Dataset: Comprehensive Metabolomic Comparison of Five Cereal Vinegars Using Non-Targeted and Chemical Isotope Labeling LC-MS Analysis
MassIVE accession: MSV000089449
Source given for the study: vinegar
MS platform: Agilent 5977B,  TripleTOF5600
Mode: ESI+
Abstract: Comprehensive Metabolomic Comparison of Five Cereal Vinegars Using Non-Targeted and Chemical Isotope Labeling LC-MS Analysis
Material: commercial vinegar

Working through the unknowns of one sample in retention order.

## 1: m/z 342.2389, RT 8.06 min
  69.0722 = 3.6
  70.0658 = 27.2 <C4H8N+>
  86.0974 = 100.0 <C5H12N+>
  116.0713 = 41.7 <C5H10NO2+>
  162.0218 = 3.3
  170.0544 = 2.2
  199.1792 = 68.2
  227.1716 = 13.0
  227.1895 = 7.8
  229.1588 = 11.7 <C16H21O+>
  324.1759 = 6.2
Interpretation: Tentatively Ile-Ile-Pro, CCC(C)C(N)C(=O)NC(C(=O)N1CCCC1C(=O)O)C(C)CC or a related isomer (C17H31N3O4, [M+H]+). Likely class: Carboxylic acids and derivatives.
Possible structures for C17H31N3O4 [M+H]+ (probability): 13% Ile-Ile-Pro, CCC(C)C(N)C(=O)NC(C(=O)N1CCCC1C(=O)O)C(C)CC; 8% Ile-Leu-Pro, CCC(C)C(N)C(=O)NC(CC(C)C)C(=O)N1CCCC1C(=O)O; 5% Leu-Ile-Pro, CCC(C)C(NC(=O)C(N)CC(C)C)C(=O)N1CCCC1C(=O)O; 5% Leu-Leu-Pro, CC(C)CC(N)C(=O)NC(CC(C)C)C(=O)N1CCCC1C(=O)O; 69% not listed

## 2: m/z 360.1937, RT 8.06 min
  55.0613 = 3.7
  70.0675 = 77.0
  72.0820 = 10.9 <C4H10N+>
  84.0453 = 3.3
  86.0984 = 6.4
  98.0603 = 5.1 <C5H8NO+>
  102.0568 = 3.1
  116.0707 = 4.3 <C5H10NO2+>
  120.0827 = 7.3
  126.0572 = 6.8
  143.1173 = 2.4
  171.1069 = 2.8
  197.1291 = 2.2
  201.1193 = 5.8
  213.1182 = 2.6
  217.1335 = 9.9 <C13H17N2O+>
  229.1194 = 6.7 <C10H17N2O4+>
  243.1294 = 4.5
  245.1352 = 7.3
  247.1144 = 2.3
  261.1403 = 2.4
  263.1380 = 100.0 <C14H19N2O3+ (C5H7NO lost)>
  342.1961 = 5.5
  360.1906 = 49.6 <C19H26N3O4+ (precursor)>
Interpretation: Tentative composition C19H26N3O4+. This scan alone may not settle the call.
Possible structures for C19H25N3O4 [M+H]+ (probability): 35% Pro-Pro-Phe, O=C(O)C(Cc1ccccc1)NC(=O)C1CCCN1C(=O)C1CCCN1; 3% Pro-Phe-Pro, O=C(NC(Cc1ccccc1)C(=O)N1CCCC1C(=O)O)C1CCCN1; 62% not listed

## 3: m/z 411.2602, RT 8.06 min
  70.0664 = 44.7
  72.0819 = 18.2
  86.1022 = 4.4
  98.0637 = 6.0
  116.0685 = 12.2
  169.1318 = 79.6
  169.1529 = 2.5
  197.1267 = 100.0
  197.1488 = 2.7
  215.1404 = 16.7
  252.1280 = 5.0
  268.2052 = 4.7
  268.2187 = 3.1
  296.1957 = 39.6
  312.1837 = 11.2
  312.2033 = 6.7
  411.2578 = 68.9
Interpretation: Ion C20H35N4O5+, likely [M+H]+ of C20H34N4O5; structure open.

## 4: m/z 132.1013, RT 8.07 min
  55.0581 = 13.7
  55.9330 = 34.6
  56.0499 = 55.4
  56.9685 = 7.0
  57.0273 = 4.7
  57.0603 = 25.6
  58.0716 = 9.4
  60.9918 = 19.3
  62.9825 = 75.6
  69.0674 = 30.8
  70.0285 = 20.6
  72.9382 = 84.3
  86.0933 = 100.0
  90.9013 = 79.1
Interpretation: Ion formula C6H14NO2+; adduct and structure open. Some main peaks are unassigned, so the spectrum may be mixed.

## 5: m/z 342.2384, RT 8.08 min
  68.0486 = 2.2
  69.0722 = 12.1
  70.0664 = 29.4
  77.0413 = 2.4
  86.0973 = 100.0 <C5H12N+>
  116.0705 = 55.9 <C5H10NO2+>
  152.1167 = 3.3
  167.0333 = 4.6 <C8H7O4+>
  199.1827 = 81.5
  216.0422 = 5.2
  227.1752 = 28.5 <C12H23N2O2+>
  229.1570 = 17.3 <C14H19N3+•>
  267.0172 = 7.2
Interpretation: Tentatively Ile-Ile-Pro, CCC(C)C(N)C(=O)NC(C(=O)N1CCCC1C(=O)O)C(C)CC or a related isomer (C17H31N3O4, [M+H]+). Likely class: Carboxylic acids and derivatives.
Possible structures for C17H31N3O4 [M+H]+ (probability): 13% Ile-Ile-Pro, CCC(C)C(N)C(=O)NC(C(=O)N1CCCC1C(=O)O)C(C)CC; 8% Ile-Leu-Pro, CCC(C)C(N)C(=O)NC(CC(C)C)C(=O)N1CCCC1C(=O)O; 5% Leu-Ile-Pro, CCC(C)C(NC(=O)C(N)CC(C)C)C(=O)N1CCCC1C(=O)O; 5% Leu-Leu-Pro, CC(C)CC(N)C(=O)NC(CC(C)C)C(=O)N1CCCC1C(=O)O; 69% not listed

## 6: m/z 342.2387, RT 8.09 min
  69.0711 = 7.2 <C5H9+>
  70.0677 = 21.7
  86.0971 = 100.0 <C5H12N+>
  116.0703 = 40.4 <C5H10NO2+>
  171.1826 = 6.1
  185.0882 = 3.6
  192.0080 = 3.7
  193.0664 = 2.8
  196.0793 = 3.8
  199.1805 = 60.2 <C11H23N2O+>
  227.1757 = 27.2 <C12H23N2O2+>
  229.1456 = 2.0
  229.1568 = 16.1 <C14H19N3+•>
  342.2418 = 6.2 <C17H32N3O4+ (precursor)>
Interpretation: Tentatively Ile-Ile-Pro, CCC(C)C(N)C(=O)NC(C(=O)N1CCCC1C(=O)O)C(C)CC or a related isomer (C17H31N3O4, [M+H]+). Likely class: Carboxylic acids and derivatives.
Possible structures for C17H31N3O4 [M+H]+ (probability): 13% Ile-Ile-Pro, CCC(C)C(N)C(=O)NC(C(=O)N1CCCC1C(=O)O)C(C)CC; 8% Ile-Leu-Pro, CCC(C)C(N)C(=O)NC(CC(C)C)C(=O)N1CCCC1C(=O)O; 5% Leu-Ile-Pro, CCC(C)C(NC(=O)C(N)CC(C)C)C(=O)N1CCCC1C(=O)O; 5% Leu-Leu-Pro, CC(C)CC(N)C(=O)NC(CC(C)C)C(=O)N1CCCC1C(=O)O; 69% not listed

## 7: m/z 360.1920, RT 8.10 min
  70.0671 = 67.4
  98.0616 = 4.0
  120.0806 = 5.7 <C8H10N+>
  126.0548 = 5.9 <C6H8NO2+>
  167.1202 = 3.0
  195.1138 = 6.3 <C10H15N2O2+>
  213.1272 = 4.6 <C15H17O+>
  217.1333 = 7.0 <C13H17N2O+>
  263.1411 = 100.0 <C14H19N2O3+ (C5H7NO lost)>
  360.1938 = 61.8 <C19H26N3O4+ (precursor)>
Interpretation: [M+H]+ of C19H25N3O4; probably Pro-Pro-Phe, O=C(O)C(Cc1ccccc1)NC(=O)C1CCCN1C(=O)C1CCCN1 or a near isomer. Likely class: Polypeptides.
Possible structures for C19H25N3O4 [M+H]+ (probability): 71% Pro-Pro-Phe, O=C(O)C(Cc1ccccc1)NC(=O)C1CCCN1C(=O)C1CCCN1; 29% not listed

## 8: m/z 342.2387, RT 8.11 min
  69.0711 = 6.0
  70.0674 = 25.0
  84.0811 = 3.1
  86.0978 = 100.0
  116.0710 = 46.7 <C5H10NO2+>
  152.1129 = 2.7
  164.0148 = 2.1
  184.1143 = 2.9
  199.1812 = 72.5 <C11H23N2O+>
  209.0920 = 3.1
  225.0952 = 2.4
  227.1759 = 23.9 <C12H23N2O2+>
  229.1557 = 17.0 <C11H21N2O3+>
Interpretation: Ion formula C17H32N3O4+; adduct and structure open. Likely class: Carboxylic acids and derivatives.

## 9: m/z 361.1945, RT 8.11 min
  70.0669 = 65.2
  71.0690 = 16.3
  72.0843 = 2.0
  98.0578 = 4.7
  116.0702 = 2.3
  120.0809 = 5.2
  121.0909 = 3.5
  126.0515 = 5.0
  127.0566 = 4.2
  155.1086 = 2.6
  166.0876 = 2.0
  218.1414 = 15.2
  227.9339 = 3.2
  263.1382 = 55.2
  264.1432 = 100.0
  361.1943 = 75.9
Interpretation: Ion formula C19H26N3O4+; adduct and structure open. The selected precursor is its M+1 isotope peak.

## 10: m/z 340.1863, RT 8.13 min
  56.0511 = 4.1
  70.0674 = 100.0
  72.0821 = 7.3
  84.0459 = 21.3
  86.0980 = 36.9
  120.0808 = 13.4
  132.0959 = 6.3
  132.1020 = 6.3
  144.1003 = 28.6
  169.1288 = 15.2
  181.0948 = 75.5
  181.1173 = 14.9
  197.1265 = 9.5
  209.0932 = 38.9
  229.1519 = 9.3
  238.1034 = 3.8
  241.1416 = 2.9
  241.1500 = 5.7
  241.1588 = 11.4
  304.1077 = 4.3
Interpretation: Tentative composition C16H26N3O5+. The call may need more than this one scan.

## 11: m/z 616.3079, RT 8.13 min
  70.0663 = 6.4 <C4H8N+>
  101.0678 = 1.9
  115.0876 = 3.1 <C5H11N2O+>
  120.0826 = 1.6
  129.0667 = 1.9
  166.0840 = 5.2
  180.1126 = 2.4 <C9H14N3O+>
  181.0935 = 2.2 <C4H13N4O4+>
  198.1217 = 4.9
  208.1003 = 1.8
  208.1102 = 1.3
  209.0917 = 4.1 <C10H13N2O3+>
  226.1159 = 26.9 <C5H16N5O5+>
  227.0971 = 1.2
  239.1073 = 1.3
  240.1023 = 2.9 <C15H14NO2+>
  243.1410 = 4.6
  245.1107 = 7.0 <C5H17N4O7+>
  257.1212 = 2.1
  263.1381 = 5.5
  279.1319 = 2.6
  320.1103 = 1.5
  326.1866 = 4.5 <C19H24N3O2+>
  337.1562 = 1.5
  354.1758 = 53.6
  373.1888 = 14.1
  374.1741 = 2.4
  376.1910 = 5.4
  391.1897 = 15.3
  408.1855 = 3.8 <C13H26N7O8+>
  451.2235 = 4.9
  501.2499 = 1.5
  581.2715 = 2.4 <C29H37N6O7+ (H2O + NH3 lost)>
  599.2742 = 3.6
  614.3191 = 1.2
  616.3051 = 100.0 <C29H42N7O8+ (precursor)>
Interpretation: Tentatively NC(=O)CCC(NC(=O)C1CCCN1)C(=O)NC(CCC(N)=O)C(=O)N1CCCC1C(=O)NC(Cc1ccccc1)C(=O)O or a related isomer (C29H41N7O8, [M+H]+). Likely class: Polypeptides.
Possible structures for C29H41N7O8 [M+H]+ (probability): 33% NC(=O)CCC(NC(=O)C1CCCN1)C(=O)NC(CCC(N)=O)C(=O)N1CCCC1C(=O)NC(Cc1ccccc1)C(=O)O; 67% not listed

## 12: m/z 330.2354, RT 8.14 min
  55.0575 = 5.4
  69.0691 = 7.1 <C5H9+>
  70.0651 = 41.1 <C4H8N+>
  71.0682 = 12.3
  72.0812 = 30.9 <C4H10N+>
  81.9602 = 2.2
  84.0466 = 2.8
  84.0825 = 3.4
  86.0973 = 70.7 <C5H12N+>
  98.9851 = 2.4
  103.0530 = 2.5
  132.0971 = 5.6
  141.0853 = 4.4
  169.1353 = 28.6
  170.1254 = 4.8
  170.1392 = 6.4
  171.1297 = 2.4
  171.1444 = 8.8
  173.1279 = 4.8 <C8H17N2O2+>
  185.0845 = 3.3
  185.1653 = 100.0 <C10H21N2O+>
  193.0871 = 6.8
  213.1666 = 9.8
  217.1458 = 8.1
  217.1617 = 3.6
  233.1709 = 3.7
  284.0551 = 4.1
  330.2350 = 6.7
Interpretation: Tentative composition C16H32N3O4+. This scan alone may not settle the call.
Possible structures for C16H31N3O4 [M+H]+ (probability): 13% Val-Val-Ile, CCC(C)C(NC(=O)C(NC(=O)C(N)C(C)C)C(C)C)C(=O)O; 8% Val-Ile-Val, CCC(C)C(NC(=O)C(N)C(C)C)C(=O)NC(C(=O)O)C(C)C; 79% not listed

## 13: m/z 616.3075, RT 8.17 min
  70.0673 = 6.8
  115.0863 = 3.5 <C5H11N2O+>
  129.0644 = 2.9
  166.0859 = 5.5 <C9H12NO2+>
  180.1133 = 2.9 <C9H14N3O+>
  181.1008 = 2.0
  198.1240 = 5.1 <C9H16N3O2+>
  208.1131 = 2.5
  209.0905 = 4.8
  226.1167 = 33.9
  239.1134 = 3.2
  240.0939 = 3.0 <C5H14N5O6+>
  243.1444 = 3.0
  245.1094 = 3.5
  257.1228 = 3.7 <C9H21O8+>
  263.1414 = 7.3 <C17H17N3+•>
  326.1706 = 6.6 <C15H24N3O5+>
  336.1573 = 1.9
  337.1541 = 7.6 <C20H21N2O3+>
  354.1770 = 63.3 <C15H24N5O5+>
  373.1806 = 16.4
  374.1617 = 6.2 <C20H24NO6+>
  391.1841 = 3.0 <C15H27N4O8+>
  391.2026 = 5.1 <C24H27N2O3+>
  408.1624 = 2.2
  451.2315 = 3.1
  484.2122 = 3.1 <C26H26N7O3+>
  501.2532 = 3.2
  519.2558 = 2.1
  581.2869 = 3.7
  598.2110 = 2.2
  598.2788 = 5.1
  599.2535 = 1.9
  599.2773 = 5.5
  614.3295 = 3.4
  616.3070 = 100.0 <C29H42N7O8+ (precursor)>
Interpretation: Tentatively NC(=O)CCC(NC(=O)C1CCCN1)C(=O)NC(CCC(N)=O)C(=O)N1CCCC1C(=O)NC(Cc1ccccc1)C(=O)O or a related isomer (C29H41N7O8, [M+H]+). Likely class: Polypeptides.
Possible structures for C29H41N7O8 [M+H]+ (probability): 33% NC(=O)CCC(NC(=O)C1CCCN1)C(=O)NC(CCC(N)=O)C(=O)N1CCCC1C(=O)NC(Cc1ccccc1)C(=O)O; 67% not listed

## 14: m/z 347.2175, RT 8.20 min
  86.0979 = 100.0
  128.1077 = 75.5 <C7H14NO+>
  132.1029 = 68.0 <C6H14NO2+>
  156.1022 = 24.9 <C8H14NO2+>
  174.1127 = 58.5 <C8H16NO3+>
Interpretation: Ion formula C16H31N2O6+; adduct and structure open. Likely class: Carboxylic acids and derivatives.

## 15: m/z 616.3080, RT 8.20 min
  70.0653 = 6.2 <C4H8N+>
  84.0439 = 1.7
  101.0697 = 1.9
  115.0839 = 3.2
  120.0798 = 1.5
  128.0813 = 2.0
  129.0663 = 3.3 <C5H9N2O2+>
  166.0846 = 4.8
  180.1120 = 2.7
  181.0967 = 2.3 <C9H13N2O2+>
  198.1241 = 6.4 <C9H16N3O2+>
  208.1068 = 4.0
  209.0904 = 3.9
  226.1192 = 32.9 <C10H16N3O3+>
  239.1064 = 2.5 <C16H15O2+>
  240.0997 = 3.0
  243.1433 = 2.9
  245.1027 = 2.1
  257.1276 = 2.4
  263.1398 = 6.5 <C14H19N2O3+>
  319.1365 = 1.3
  326.1830 = 4.1
  336.1584 = 1.4
  337.1538 = 3.2
  354.1751 = 50.6
  355.1499 = 1.3
  362.1794 = 2.3
  373.1835 = 15.3 <C14H25N6O6+>
  374.1695 = 4.2
  391.1946 = 7.7
  502.2210 = 1.3
  529.2649 = 1.5
  581.2648 = 3.4
  598.2829 = 2.6
  599.2811 = 5.3 <C29H39N6O8+ (NH3 lost)>
  616.3073 = 100.0 <C29H42N7O8+ (precursor)>
Interpretation: Tentatively NC(=O)CCC(NC(=O)C1CCCN1)C(=O)NC(CCC(N)=O)C(=O)N1CCCC1C(=O)NC(Cc1ccccc1)C(=O)O or a related isomer (C29H41N7O8, [M+H]+). Likely class: Polypeptides.
Possible structures for C29H41N7O8 [M+H]+ (probability): 33% NC(=O)CCC(NC(=O)C1CCCN1)C(=O)NC(CCC(N)=O)C(=O)N1CCCC1C(=O)NC(Cc1ccccc1)C(=O)O; 67% not listed

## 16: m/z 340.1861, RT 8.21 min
  70.0671 = 97.5
  84.0458 = 31.4
  86.0976 = 26.2 <C5H12N+>
  132.1020 = 18.3 <C6H14NO2+>
  144.1042 = 2.9
  181.0979 = 100.0 <C9H13N2O2+>
  183.1504 = 2.5
  209.0914 = 52.2 <C10H13N2O3+>
  229.1534 = 15.2
  241.1506 = 3.2
  276.1685 = 3.2
  322.1689 = 2.0
Interpretation: Tentative composition C16H26N3O5+. This ion alone may not settle the call.
